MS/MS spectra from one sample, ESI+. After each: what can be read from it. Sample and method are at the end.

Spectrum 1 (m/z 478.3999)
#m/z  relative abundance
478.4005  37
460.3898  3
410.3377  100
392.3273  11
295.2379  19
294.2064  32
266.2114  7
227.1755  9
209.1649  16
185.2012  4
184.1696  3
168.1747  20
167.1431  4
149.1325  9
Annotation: Low-mass fragments fit 168.1747 C11H22N+, 149.1325 C11H17+. Eluted at 51.2 min.

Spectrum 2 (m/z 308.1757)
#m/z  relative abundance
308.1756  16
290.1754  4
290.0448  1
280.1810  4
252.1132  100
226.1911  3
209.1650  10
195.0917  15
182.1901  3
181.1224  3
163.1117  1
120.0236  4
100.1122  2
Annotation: Not annotated. Eluted at 51.4 min.

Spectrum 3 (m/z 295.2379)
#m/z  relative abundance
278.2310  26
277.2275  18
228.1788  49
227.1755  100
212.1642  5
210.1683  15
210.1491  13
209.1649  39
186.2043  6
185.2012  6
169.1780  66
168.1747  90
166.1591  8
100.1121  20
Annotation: Low-mass fragments fit 168.1747 C11H22N+, 166.1591 C11H20N+, 100.1121 C6H14N+. Eluted at 51.6 min.

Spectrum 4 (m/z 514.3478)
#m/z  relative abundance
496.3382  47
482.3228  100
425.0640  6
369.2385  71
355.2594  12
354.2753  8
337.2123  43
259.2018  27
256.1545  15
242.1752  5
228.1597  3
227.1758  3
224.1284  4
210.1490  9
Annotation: No confident match or formula. Eluted at 51.6 min.

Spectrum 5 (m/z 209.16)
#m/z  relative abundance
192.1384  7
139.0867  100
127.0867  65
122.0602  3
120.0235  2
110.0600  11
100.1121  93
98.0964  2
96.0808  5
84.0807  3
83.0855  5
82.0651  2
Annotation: No annotation. Eluted at 51.7 min.

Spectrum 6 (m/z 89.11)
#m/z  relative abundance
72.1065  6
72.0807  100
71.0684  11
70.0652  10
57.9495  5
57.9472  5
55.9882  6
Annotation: No annotation. Eluted at 52.0 min.

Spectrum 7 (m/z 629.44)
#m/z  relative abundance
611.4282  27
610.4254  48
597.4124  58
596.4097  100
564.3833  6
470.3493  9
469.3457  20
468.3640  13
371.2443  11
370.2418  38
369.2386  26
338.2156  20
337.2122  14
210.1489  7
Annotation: Unknown. Eluted at 52.1 min.

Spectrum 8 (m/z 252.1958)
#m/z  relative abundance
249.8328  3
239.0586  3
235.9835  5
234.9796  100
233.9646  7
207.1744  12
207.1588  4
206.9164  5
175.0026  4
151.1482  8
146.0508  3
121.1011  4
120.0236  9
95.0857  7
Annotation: Low-mass fragments fit 151.1482 C11H19+, 95.0857 C7H11+. Eluted at 52.8 min.

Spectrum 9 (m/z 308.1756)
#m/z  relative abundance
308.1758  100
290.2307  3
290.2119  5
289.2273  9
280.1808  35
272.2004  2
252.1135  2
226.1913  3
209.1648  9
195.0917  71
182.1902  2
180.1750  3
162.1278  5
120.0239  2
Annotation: Low-mass fragments fit 162.1278 C11H16N+. Eluted at 53.0 min.

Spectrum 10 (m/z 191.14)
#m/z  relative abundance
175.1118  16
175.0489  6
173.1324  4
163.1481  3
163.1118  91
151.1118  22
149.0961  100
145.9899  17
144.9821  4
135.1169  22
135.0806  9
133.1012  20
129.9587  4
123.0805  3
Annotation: Low-mass fragments fit 135.1169 C10H15+, 133.1012 C10H13+. Eluted at 53.1 min.

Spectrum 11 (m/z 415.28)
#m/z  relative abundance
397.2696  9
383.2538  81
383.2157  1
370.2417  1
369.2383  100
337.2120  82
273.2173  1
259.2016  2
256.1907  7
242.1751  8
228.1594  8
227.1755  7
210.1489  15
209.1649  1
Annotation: Unknown. Eluted at 53.6 min.

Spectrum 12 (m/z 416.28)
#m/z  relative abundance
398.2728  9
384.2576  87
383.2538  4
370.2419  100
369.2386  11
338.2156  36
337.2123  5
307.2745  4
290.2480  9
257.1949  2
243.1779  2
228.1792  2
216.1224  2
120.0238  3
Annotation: Unassigned. Eluted at 53.7 min.

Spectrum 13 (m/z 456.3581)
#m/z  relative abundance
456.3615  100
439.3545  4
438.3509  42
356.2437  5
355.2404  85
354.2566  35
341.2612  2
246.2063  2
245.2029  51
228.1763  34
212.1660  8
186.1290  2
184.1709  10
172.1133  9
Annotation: Low-mass fragments fit 172.1133 C12H14N+. Eluted at 54.1 min.

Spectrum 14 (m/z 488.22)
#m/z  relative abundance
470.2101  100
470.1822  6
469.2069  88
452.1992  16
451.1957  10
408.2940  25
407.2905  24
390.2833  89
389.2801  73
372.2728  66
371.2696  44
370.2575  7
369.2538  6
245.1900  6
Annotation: Unassigned. Eluted at 54.8 min.

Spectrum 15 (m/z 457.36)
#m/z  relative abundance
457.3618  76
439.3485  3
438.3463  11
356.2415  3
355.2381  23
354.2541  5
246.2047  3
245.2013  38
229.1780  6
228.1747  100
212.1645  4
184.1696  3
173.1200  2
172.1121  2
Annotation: No confident match or formula. Eluted at 55.9 min.

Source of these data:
Source given for the study: environmental samples
Mass spectrometer: LTQ Orbitrap Velos Pro
Study design: Stream water from hydraulic-fracturing-impacted and unimpacted streams was amended with the biocide DBNPA and incubated in microcosms. The study looks for DBNPA degradation products and brominated by-products over time in biotic and abiotic microcosms.
Setting: Laurel stream
Microcosm type: biotic
Time: day 0
Material: stream water
Treatment: DBNPA biocide
Health: hydraulic fracturing impacted
Title: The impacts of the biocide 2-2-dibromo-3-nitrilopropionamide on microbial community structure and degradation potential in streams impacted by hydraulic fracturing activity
